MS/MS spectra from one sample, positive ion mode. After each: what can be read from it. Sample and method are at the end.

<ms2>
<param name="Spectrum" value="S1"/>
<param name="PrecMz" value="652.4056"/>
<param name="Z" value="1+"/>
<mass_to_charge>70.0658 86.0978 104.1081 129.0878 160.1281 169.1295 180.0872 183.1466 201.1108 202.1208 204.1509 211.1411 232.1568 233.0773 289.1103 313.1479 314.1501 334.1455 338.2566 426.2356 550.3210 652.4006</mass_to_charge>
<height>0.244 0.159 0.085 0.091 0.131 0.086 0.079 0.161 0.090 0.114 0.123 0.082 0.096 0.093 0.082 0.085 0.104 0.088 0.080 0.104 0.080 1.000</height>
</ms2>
Fragments with one fitting formula: 104.1081 C5H14NO+, 70.0658 C4H8N+. Commonly read as 104.1081 (choline), 70.0658 (proline immonium), though other structures fit. Retention 2.3 min.

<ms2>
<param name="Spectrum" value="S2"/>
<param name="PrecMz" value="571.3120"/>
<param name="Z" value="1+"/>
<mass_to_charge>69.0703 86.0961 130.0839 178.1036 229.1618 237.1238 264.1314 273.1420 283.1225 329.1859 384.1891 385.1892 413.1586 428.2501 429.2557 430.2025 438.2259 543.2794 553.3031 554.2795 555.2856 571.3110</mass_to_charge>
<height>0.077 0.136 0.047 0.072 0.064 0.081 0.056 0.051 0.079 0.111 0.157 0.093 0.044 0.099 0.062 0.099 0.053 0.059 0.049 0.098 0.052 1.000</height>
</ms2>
Precursor loses H2O to 553.3031, C2H4 to 543.2794. Fragments with one fitting formula: 86.0961 C5H12N+, 69.0703 C5H9+. Commonly read as 86.0961 (leucine or isoleucine immonium), though other structures fit. Retention 2.2 min.

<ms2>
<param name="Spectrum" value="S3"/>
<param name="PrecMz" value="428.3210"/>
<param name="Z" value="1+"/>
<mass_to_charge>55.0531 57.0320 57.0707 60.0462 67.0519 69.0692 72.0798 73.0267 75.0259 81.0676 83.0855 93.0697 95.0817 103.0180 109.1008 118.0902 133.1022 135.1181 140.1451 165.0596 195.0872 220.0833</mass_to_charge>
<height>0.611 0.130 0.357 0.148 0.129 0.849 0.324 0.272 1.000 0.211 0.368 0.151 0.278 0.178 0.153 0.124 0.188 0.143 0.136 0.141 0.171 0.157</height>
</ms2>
Fragments with one fitting formula: 135.1181 C10H15+, 93.0697 C7H9+, 83.0855 C6H11+, 72.0798 C4H10N+, 69.0692 C5H9+, 57.0707 C4H9+, 57.0320 C3H5O+, 55.0531 C4H7+. Retention 2.8 min.

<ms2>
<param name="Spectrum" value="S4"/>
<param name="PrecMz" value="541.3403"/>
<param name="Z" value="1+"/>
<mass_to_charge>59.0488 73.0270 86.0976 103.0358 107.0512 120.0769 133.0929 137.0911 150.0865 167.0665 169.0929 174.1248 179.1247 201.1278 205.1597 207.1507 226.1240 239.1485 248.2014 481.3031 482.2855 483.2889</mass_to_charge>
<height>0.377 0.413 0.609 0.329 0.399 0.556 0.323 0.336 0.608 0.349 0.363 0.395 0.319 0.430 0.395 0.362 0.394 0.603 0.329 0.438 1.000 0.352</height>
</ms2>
Fragments with one fitting formula: 86.0976 C5H12N+, 73.0270 C3H5O2+, 59.0488 C3H7O+. Commonly read as 86.0976 (leucine or isoleucine immonium), though other structures fit. Candidate ion formulas, none certain: C30H45N4O5+, score 0.09. Retention 2.5 min.

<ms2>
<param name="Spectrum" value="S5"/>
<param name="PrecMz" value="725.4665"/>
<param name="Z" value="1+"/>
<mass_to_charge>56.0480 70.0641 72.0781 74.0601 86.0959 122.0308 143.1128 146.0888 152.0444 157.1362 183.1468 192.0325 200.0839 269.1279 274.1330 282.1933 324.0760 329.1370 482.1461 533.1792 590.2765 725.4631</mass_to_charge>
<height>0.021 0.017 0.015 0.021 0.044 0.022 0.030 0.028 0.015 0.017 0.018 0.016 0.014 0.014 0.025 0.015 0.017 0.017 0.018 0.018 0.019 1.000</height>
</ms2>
Fragments with one fitting formula: 86.0959 C5H12N+, 74.0601 C3H8NO+, 70.0641 C4H8N+, 56.0480 C3H6N+. Commonly read as 86.0959 (leucine or isoleucine immonium), 70.0641 (proline immonium), though other structures fit. Retention 2.3 min.

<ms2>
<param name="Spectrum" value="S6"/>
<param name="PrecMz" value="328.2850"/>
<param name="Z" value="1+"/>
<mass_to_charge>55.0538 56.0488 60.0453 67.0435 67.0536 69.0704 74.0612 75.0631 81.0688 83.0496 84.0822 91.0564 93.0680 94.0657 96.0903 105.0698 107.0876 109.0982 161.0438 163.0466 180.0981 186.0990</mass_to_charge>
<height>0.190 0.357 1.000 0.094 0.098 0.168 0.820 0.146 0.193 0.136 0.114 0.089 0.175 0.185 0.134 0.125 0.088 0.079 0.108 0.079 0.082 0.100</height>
<label>"C4H7+" "C3H6N+" "C2H6NO+" "" "C5H7+" "C5H9+" "C3H8NO+" "" "C6H9+" "C5H7O+" "" "" "" "C6H8N+" "" "C8H9+" "" "" "" "" "" ""</label>
</ms2>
Ion formula probably C19H38NO3+. (p = 0.81). Retention 3.0 min.

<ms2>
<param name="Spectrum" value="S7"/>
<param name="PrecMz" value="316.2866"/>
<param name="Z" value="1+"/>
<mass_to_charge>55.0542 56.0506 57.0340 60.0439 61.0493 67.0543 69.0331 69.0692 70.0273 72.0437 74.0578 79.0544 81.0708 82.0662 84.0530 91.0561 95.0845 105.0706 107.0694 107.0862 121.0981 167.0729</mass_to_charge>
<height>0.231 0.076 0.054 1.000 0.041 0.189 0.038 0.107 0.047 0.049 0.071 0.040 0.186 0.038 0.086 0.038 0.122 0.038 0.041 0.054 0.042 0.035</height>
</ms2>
Fragments with one fitting formula: 107.0862 C8H11+, 81.0708 C6H9+, 69.0692 C5H9+, 67.0543 C5H7+, 60.0439 C2H6NO+, 57.0340 C3H5O+, 56.0506 C3H6N+, 55.0542 C4H7+. Candidate ion formulas, none certain: C18H38NO3+, score 0.31. Retention 2.8 min.

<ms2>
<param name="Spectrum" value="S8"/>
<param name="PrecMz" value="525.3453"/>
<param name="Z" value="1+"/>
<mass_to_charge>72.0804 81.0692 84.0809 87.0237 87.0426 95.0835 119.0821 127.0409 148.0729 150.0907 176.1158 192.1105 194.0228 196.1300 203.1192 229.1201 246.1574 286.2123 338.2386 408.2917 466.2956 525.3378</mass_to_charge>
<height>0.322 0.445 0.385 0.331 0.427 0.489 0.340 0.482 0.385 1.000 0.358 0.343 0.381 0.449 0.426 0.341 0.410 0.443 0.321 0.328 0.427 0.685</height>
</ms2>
Fragments with one fitting formula: 87.0426 C4H7O2+, 84.0809 C5H10N+, 72.0804 C4H10N+. Commonly read as 84.0809 (lysine or pipecolate immonium), though other structures fit. Retention 2.5 min.

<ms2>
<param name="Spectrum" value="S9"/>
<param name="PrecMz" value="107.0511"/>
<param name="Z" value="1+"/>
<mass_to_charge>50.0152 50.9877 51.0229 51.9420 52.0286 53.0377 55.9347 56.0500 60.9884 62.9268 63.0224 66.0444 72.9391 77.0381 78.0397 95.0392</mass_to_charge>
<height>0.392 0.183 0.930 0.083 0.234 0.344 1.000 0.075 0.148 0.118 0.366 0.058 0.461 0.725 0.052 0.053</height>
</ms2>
Precursor loses C4H8 to 50.9877. Fragments with one fitting formula: 51.0229 C4H3+. Retention 2.4 min.

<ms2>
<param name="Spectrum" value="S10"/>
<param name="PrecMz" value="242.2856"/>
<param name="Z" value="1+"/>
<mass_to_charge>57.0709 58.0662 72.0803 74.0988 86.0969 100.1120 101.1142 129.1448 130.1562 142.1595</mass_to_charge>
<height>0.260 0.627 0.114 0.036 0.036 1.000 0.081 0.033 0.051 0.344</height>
<label>"C4H9+" "C3H8N+" "C4H10N+" "" "" "C6H14N+" "" "" "" "C9H20N+"</label>
</ms2>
[M]+ of C16H36N; best candidate, uncertain: Tetrabutylammonium, CCCC[N+](CCCC)(CCCC)CCCC. (p = 0.58). Retention 2.5 min.
Candidates for C16H36N [M]+, with the chance of each: Tetrabutylammonium, CCCC[N+](CCCC)(CCCC)CCCC 58% | not listed 42%

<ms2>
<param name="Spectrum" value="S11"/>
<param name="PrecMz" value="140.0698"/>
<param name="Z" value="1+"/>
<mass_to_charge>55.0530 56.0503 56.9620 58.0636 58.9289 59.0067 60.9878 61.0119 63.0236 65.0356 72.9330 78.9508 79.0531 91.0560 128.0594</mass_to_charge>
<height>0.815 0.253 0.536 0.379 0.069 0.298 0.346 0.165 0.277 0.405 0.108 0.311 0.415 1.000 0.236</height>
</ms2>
Likely formula C7H9NO2 ([M+H]+, ion C7H10NO2+). Much of the strong signal is not assigned to this ion. Retention 2.8 min.

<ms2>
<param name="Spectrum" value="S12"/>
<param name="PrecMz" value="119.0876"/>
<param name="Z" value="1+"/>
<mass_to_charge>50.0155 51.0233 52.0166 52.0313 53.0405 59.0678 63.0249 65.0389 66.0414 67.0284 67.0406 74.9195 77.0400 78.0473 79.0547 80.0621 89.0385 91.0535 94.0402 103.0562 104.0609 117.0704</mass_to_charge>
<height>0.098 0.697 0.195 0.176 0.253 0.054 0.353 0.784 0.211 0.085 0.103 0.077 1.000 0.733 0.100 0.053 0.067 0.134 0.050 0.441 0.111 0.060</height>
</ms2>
Ion formula probably C6H15S+. The call may need more than this one scan. Much of the strong signal is not assigned to this ion. Retention 2.8 min.

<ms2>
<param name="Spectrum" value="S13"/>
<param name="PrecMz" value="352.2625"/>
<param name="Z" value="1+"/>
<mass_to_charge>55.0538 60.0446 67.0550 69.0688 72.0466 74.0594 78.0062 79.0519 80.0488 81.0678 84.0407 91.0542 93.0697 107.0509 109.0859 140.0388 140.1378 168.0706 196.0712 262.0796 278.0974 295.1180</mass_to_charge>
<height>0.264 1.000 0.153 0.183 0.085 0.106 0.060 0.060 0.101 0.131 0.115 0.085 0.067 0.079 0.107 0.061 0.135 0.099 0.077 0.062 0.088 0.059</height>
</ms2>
Candidate ion formulas, none certain: C24H34NO+, score 0.63. Top candidate: [M+H]+ of C24H33NO. Assuming C24H34NO+: assigned ions: 93.0697 C7H9+, 91.0542 C7H7+, 80.0488 C5H6N+, 74.0594 C3H8NO+, 69.0688 C5H9+, 67.0550 C5H7+, 60.0446 C2H6NO+, 55.0538 C4H7+. Retention 2.9 min.

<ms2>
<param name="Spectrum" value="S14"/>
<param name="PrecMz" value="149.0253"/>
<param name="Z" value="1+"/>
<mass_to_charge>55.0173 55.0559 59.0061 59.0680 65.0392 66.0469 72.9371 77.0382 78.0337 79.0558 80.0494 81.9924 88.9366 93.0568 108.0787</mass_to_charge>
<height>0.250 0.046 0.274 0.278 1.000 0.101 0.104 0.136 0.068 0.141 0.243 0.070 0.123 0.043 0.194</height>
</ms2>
Fragments with one fitting formula: 55.0173 C3H3O+. Retention 2.6 min.

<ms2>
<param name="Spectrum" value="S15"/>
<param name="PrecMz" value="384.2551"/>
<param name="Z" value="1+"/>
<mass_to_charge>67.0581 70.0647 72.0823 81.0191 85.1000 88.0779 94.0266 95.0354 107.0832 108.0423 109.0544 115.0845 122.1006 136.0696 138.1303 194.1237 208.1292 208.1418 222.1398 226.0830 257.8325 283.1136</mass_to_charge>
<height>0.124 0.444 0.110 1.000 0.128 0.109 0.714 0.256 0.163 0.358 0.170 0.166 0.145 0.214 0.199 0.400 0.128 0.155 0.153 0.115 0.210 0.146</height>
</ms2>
Fragments with one fitting formula: 85.1000 C6H13+, 70.0647 C4H8N+. Commonly read as 70.0647 (proline immonium), though other structures fit. Retention 2.7 min.

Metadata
Species named by the depositors: Marine sponges, algae and tunicates
Study design: The study prioritised one sponge extract containing a new alkaloid family.
Run details: extract: n-BuOH partition of EtOH extract; method: UPLC-QTOF MS/MS, Agilent 6545; material: marine sponge n-BuOH extract
Data set: Marine Specimens Lab
MassIVE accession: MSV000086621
